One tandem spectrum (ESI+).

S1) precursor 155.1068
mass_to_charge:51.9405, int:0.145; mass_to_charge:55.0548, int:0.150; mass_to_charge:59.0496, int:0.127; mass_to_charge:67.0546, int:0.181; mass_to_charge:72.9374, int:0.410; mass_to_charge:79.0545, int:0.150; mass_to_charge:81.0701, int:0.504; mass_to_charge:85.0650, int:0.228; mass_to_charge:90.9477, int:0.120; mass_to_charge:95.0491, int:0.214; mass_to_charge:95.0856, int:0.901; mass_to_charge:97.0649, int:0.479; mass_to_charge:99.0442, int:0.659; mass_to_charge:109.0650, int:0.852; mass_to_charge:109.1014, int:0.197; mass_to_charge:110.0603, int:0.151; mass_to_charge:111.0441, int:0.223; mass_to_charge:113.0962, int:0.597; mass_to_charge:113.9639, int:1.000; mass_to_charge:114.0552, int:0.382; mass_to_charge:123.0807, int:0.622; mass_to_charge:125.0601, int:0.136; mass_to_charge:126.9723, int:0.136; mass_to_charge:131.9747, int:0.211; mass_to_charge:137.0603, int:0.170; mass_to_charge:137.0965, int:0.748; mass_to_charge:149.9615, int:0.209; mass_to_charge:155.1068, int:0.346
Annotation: Composition C9H15O2+; not identified further. Confidence 1.00. It comes off at 109 s.
Structure candidates for C9H14O2 [M+H]+, most likely first: 5-pentyl-3H-furan-2-one, CCCCCC1=CCC(=O)O1 (0.23); 3-methoxy-5,6-dimethylcyclohex-2-en-1-one, COC1=CC(=O)C(C)C(C)C1 (0.09); 6-methyl-2-prop-2-enyloxan-3-one, C=CCC1OC(C)CCC1=O (0.04); something else (0.64)

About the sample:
Organism: Mus musculus
Instrument: Q Exactive
Material: feces
Treatment: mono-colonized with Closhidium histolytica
Title: Mono-Colonized GF Reporter Mice
Repository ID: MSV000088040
